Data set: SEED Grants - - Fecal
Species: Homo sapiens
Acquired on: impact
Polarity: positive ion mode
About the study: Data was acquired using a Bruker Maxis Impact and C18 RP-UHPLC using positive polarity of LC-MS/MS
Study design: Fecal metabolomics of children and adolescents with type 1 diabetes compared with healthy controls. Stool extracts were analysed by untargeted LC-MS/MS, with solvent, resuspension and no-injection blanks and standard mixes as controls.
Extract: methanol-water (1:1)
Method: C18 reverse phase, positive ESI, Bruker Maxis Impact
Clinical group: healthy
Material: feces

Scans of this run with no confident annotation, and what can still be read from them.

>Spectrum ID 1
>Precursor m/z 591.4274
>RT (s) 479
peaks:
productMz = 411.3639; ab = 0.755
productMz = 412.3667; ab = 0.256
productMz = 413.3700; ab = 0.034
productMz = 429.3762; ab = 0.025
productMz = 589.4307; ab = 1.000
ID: Tentative composition C35H59O7+. (p = 0.72).
Chance of each structure for C35H58O7 [M+H]+: 29% CCC(CCC(C)C1CCC2C3C(=O)C=C4CC(OC5OC(CO)C(O)C(O)C5O)CCC4(C)C3CCC12C)C(C)C | 71% none of these

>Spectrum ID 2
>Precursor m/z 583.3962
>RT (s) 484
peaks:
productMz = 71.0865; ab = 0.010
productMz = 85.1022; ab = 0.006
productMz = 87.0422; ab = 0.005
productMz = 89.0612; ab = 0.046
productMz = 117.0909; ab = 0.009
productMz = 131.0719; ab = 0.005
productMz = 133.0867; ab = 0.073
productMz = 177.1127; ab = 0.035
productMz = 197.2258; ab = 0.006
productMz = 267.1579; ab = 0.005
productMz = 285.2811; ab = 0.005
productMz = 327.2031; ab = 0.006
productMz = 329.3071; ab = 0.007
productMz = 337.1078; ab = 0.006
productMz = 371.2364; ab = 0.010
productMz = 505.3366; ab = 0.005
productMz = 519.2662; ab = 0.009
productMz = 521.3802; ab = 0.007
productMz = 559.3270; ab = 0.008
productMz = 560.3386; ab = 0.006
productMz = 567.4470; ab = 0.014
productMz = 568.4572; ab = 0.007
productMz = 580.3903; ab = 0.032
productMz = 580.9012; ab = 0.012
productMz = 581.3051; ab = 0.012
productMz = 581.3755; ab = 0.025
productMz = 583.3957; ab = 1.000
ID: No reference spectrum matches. Formula: undetermined. By mass alone: 89.0612 C4H9O2+, 85.1022 C6H13+, 71.0865 C5H11+. Often a marker: 89.0612 (polyethylene glycol unit); isomers are possible.

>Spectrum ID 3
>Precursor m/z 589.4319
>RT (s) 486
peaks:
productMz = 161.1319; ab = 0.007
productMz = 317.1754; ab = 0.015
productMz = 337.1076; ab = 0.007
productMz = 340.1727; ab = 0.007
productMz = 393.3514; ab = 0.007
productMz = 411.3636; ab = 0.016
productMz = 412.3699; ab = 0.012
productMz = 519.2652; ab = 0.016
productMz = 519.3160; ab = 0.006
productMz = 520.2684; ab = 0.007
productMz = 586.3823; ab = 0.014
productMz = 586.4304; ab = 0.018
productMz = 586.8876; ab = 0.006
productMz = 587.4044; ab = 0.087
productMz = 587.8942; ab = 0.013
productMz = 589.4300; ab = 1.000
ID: Tentative composition C30H62NaO9+. Another ion of the same compound would help confirm this.

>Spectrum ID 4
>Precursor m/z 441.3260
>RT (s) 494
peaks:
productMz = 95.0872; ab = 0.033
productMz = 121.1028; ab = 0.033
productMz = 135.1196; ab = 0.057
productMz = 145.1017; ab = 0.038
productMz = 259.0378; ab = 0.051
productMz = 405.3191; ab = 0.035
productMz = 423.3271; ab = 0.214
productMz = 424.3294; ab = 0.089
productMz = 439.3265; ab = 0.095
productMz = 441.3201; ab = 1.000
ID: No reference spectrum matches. Formula: undetermined. By mass alone: 121.1028 C9H13+, 95.0872 C7H11+.

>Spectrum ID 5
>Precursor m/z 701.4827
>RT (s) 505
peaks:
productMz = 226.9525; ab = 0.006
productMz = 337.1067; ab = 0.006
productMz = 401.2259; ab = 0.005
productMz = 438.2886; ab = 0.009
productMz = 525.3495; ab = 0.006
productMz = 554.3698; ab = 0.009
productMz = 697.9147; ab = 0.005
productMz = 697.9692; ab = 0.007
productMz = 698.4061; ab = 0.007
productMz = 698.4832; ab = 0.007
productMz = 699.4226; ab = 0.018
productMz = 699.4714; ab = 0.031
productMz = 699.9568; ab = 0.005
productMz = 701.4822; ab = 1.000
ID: Tentative composition C36H70NaO11+. Another ion of the same compound would help confirm this.

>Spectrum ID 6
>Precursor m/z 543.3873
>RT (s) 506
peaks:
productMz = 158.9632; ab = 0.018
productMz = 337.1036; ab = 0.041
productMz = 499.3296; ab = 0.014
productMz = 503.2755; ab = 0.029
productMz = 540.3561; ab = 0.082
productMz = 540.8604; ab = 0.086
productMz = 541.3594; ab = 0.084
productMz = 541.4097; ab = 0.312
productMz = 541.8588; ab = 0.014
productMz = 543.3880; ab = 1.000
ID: Tentative composition C28H56NaO8+. Another ion of the same compound would help confirm this.

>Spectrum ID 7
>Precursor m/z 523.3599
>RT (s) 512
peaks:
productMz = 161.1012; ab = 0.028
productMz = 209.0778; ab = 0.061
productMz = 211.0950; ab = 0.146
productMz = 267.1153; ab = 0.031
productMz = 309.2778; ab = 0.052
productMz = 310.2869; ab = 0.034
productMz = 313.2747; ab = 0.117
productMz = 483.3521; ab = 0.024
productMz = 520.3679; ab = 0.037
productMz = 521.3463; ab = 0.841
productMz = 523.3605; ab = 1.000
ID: Tentative composition C28H52NaO7+.

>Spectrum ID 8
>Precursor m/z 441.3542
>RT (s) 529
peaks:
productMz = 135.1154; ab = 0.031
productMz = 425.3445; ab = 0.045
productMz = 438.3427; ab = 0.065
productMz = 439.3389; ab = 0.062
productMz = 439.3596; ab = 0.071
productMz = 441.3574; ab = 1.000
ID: Tentative composition C25H49N2O2S+. Another ion of the same compound would help confirm this.

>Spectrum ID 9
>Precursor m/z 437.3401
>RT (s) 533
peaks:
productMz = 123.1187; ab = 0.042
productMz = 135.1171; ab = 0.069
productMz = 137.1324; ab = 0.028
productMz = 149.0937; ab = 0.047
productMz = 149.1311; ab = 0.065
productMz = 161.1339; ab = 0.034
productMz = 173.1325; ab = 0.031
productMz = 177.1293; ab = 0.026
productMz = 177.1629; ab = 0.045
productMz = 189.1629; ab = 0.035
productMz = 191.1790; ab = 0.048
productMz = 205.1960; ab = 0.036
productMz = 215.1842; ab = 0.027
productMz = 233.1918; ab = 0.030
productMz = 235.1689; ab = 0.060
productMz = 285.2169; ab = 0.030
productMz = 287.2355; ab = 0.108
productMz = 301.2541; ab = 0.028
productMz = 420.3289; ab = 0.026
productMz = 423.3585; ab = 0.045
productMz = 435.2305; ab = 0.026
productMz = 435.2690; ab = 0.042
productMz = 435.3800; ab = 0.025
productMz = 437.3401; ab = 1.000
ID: Tentative composition C30H45O2+. This scan alone may not settle the call. (p = 0.79)

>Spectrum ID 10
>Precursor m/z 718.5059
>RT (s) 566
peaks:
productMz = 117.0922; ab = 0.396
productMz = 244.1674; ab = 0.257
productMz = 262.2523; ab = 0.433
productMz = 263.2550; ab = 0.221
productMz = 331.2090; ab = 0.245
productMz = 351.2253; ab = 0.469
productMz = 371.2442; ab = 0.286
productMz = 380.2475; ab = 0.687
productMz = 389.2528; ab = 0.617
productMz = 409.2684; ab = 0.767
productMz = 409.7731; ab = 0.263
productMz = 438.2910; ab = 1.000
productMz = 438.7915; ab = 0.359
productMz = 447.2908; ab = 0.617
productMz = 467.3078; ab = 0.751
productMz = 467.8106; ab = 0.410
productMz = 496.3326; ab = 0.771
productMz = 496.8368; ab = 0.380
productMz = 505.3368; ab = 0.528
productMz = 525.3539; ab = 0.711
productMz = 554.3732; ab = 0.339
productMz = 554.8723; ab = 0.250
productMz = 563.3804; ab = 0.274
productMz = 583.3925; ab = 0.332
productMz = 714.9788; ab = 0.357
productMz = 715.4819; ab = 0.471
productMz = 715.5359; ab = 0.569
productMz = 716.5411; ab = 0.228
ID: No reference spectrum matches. Formula candidates: C38H73NO9P+ (score 0.11, explains 78%).

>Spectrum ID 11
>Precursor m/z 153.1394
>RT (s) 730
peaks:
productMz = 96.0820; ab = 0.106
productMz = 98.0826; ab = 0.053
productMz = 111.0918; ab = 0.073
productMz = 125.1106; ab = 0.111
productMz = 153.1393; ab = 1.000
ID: Composition C9H17N2+; not identified further. (p = 1.00)
